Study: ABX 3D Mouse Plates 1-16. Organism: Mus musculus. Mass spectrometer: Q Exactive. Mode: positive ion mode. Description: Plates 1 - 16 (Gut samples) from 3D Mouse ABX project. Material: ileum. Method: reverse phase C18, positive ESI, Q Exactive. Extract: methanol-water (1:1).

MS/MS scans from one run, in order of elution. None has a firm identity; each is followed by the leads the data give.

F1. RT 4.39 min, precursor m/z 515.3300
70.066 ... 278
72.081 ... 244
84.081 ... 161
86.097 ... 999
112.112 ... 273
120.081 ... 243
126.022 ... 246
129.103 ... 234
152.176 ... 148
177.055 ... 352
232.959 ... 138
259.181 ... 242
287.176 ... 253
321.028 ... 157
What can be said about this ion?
Fragments with one fitting formula: 120.081 C8H10N+, 112.112 C7H14N+, 86.097 C5H12N+, 84.081 C5H10N+, 72.081 C4H10N+, 70.066 C4H8N+. Ranked ion formulas (unconfirmed): C30H47N2O3S+ (score 0.71, explains 84%). Top candidate: [M+H]+ of C30H46N2O3S.

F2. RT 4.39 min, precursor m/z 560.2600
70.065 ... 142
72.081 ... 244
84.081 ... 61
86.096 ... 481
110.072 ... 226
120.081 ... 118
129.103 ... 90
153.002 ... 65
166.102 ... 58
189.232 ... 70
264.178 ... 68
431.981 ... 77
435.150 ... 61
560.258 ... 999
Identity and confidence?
Fragments with one fitting formula: 120.081 C8H10N+, 110.072 C5H8N3+, 86.096 C5H12N+, 84.081 C5H10N+, 72.081 C4H10N+, 70.065 C4H8N+.

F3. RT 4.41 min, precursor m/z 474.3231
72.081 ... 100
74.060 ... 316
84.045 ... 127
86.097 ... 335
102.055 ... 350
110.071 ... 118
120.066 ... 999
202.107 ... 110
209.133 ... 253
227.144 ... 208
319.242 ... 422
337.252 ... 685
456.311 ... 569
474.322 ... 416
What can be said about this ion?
[M+H-2H2O]+ of C28H47NO7; best candidate, uncertain: Thr-CA, CC(O)C(NC(=O)CCC(C)C1CCC2C3C(O)CC4CC(O)CCC4(C)C3CC(O)C12C)C(=O)O. Class: Steroids and steroid derivatives.
Chance of each structure for C28H47NO7 [M+H-2H2O]+: Thr-CA, CC(O)C(NC(=O)CCC(C)C1CCC2C3C(O)CC4CC(O)CCC4(C)C3CC(O)C12C)C(=O)O: 0.55; CC(CCC(=O)NC(CCO)C(=O)O)C1CCC2C3C(O)CC4CC(O)CCC4(C)C3CC(O)C12C (in silico): 0.04; none of these: 0.41

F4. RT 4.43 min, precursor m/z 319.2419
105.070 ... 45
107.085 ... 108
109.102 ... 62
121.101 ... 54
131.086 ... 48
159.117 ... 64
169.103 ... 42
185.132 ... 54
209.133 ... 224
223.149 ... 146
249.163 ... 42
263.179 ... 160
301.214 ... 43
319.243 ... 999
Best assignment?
Mass differences fit C4H8 to 263.179. Assigned ions: 263.179 C20H23+, 223.149 C17H19+, 209.133 C16H17+, 159.117 C12H15+, 109.102 C8H13+, 107.085 C8H11+. Ion formula probably C24H31+.

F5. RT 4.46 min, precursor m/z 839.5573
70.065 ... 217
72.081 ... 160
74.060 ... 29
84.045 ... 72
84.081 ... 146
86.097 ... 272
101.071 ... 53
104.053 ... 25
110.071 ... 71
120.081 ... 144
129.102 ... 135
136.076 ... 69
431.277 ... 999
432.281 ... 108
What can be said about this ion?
Fragments with one fitting formula: 136.076 C8H10NO+, 120.081 C8H10N+, 110.071 C5H8N3+, 86.097 C5H12N+, 84.081 C5H10N+, 84.045 C4H6NO+, 72.081 C4H10N+, 70.065 C4H8N+.

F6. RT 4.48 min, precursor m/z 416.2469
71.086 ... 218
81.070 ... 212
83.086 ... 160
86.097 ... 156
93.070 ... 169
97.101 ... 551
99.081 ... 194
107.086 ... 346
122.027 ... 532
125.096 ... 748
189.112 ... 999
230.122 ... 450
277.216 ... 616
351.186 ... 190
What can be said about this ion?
Ion formula probably C21H38NO5S+.
Chance of each structure for C21H37NO5S [M+H]+: CCCCCC=CC(CC(=O)CCCCCCCC(=O)O)SCC(N)C(=O)O (in silico): 0.15; none of these: 0.85

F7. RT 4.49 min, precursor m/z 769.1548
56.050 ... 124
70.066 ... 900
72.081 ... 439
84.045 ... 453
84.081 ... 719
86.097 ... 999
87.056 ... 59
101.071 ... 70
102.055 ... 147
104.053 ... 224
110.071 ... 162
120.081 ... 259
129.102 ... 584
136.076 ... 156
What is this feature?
Fragments with one fitting formula: 136.076 C8H10NO+, 120.081 C8H10N+, 110.071 C5H8N3+, 86.097 C5H12N+, 84.081 C5H10N+, 84.045 C4H6NO+, 72.081 C4H10N+, 70.066 C4H8N+.

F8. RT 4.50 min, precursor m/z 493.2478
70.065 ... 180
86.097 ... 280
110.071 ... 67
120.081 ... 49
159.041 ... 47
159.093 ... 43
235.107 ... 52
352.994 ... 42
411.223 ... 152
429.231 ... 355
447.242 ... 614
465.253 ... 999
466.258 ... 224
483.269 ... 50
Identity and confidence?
Mass differences fit CO to 465.253, CH2O2 to 447.242, CH2O2 + H2O to 429.231. Fragments with one fitting formula: 110.071 C5H8N3+, 86.097 C5H12N+, 70.065 C4H8N+. Ranked ion formulas (unconfirmed): C24H37N4O5S+ (score 0.43, explains 73%).

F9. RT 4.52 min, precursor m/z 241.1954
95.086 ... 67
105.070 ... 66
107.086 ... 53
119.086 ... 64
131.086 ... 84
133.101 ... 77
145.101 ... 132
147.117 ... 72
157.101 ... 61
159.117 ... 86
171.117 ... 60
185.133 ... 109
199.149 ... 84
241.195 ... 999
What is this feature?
Mass differences fit C3H6 to 199.149, C4H8 to 185.133. Main product ions: 199.149 C15H19+, 185.133 C14H17+, 159.117 C12H15+, 145.101 C11H13+. Ion C18H25+, likely [M+H-2H2O]+ of C18H28O2; structure open.
Chance of each structure: 19 norandrosterone, CC12CCC3C4CCC(O)CC4CCC3C1CCC2=O as [M+H-2H2O]+: 0.26; CC1=C2CCC3C4=C(CCC3C2CC1)CC(O)CC4 as [M+H-H2O]+: 0.08; CC12CCC3C4=C(CCCC4)CCC3C1CCC2=O as [M+H-H2O]+: 0.03; none of these: 0.63

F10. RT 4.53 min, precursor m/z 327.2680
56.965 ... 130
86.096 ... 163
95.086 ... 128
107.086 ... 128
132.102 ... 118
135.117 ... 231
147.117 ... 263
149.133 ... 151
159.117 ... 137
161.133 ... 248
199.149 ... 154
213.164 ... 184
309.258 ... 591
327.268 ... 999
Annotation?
Mass differences fit H2O to 309.258. Fragments with one fitting formula: 161.133 C12H17+, 159.117 C12H15+, 149.133 C11H17+, 147.117 C11H15+, 135.117 C10H15+, 107.086 C8H11+, 95.086 C7H11+, 86.096 C5H12N+.

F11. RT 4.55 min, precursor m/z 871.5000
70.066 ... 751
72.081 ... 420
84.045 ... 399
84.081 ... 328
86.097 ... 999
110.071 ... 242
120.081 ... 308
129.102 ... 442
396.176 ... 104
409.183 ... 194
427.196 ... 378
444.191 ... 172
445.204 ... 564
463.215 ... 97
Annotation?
Fragments with one fitting formula: 120.081 C8H10N+, 110.071 C5H8N3+, 86.097 C5H12N+, 84.081 C5H10N+, 84.045 C4H6NO+, 72.081 C4H10N+, 70.066 C4H8N+.

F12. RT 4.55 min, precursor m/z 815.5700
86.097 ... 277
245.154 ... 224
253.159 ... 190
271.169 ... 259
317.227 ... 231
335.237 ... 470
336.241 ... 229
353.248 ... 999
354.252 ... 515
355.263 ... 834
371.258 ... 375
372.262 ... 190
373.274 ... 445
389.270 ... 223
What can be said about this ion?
Fragments with one fitting formula: 86.097 C5H12N+.

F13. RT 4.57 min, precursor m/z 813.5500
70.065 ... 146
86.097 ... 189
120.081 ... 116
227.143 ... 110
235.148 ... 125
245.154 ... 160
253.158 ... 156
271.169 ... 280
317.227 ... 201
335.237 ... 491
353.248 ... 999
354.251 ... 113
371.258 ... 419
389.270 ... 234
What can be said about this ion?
Fragments with one fitting formula: 120.081 C8H10N+, 86.097 C5H12N+, 70.065 C4H8N+.

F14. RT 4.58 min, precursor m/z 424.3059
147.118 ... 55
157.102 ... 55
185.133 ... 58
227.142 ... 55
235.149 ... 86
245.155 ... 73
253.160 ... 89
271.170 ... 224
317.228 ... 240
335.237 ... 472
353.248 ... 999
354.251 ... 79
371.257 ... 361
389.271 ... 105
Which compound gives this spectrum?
Main product ions: 353.248 C24H33O2+, 335.237 C24H31O+. [M+NH4]+ of C24H38O5; best candidate, uncertain: 7-Ketodeoxycholic acid, CC(CCC(=O)O)C1CCC2C3C(=O)CC4CC(O)CCC4(C)C3CC(O)C12C.
Chance of each structure for C24H38O5 [M+NH4]+: 7-Ketodeoxycholic acid, CC(CCC(=O)O)C1CCC2C3C(=O)CC4CC(O)CCC4(C)C3CC(O)C12C: 0.64; none of these: 0.36

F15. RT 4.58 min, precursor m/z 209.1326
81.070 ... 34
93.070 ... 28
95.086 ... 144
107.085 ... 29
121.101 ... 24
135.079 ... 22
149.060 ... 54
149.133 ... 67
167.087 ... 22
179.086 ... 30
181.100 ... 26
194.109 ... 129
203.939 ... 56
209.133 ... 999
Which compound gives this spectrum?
Mass differences fit C3H6 to 167.087. Fragments: 179.086 C14H11+, 95.086 C7H11+, 81.070 C6H9+. Ion formula probably C16H17+.
